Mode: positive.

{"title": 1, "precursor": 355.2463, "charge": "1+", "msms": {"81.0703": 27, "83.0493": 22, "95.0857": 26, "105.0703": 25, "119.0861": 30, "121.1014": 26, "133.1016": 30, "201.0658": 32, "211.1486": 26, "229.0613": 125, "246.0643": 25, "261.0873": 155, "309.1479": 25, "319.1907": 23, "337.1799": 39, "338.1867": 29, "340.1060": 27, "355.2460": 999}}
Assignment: Best ion formula, uncertain: C18H36NaO5+. This ion alone may not settle the call. Retention 541 s.

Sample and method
Source given for the study: environmental samples
MS platform: Q Exactive
Material: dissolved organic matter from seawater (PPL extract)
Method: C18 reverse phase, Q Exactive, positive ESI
Extract: solid phase extraction (PPL), methanol
Study: Lab ETNP 2017 and 2018
MassIVE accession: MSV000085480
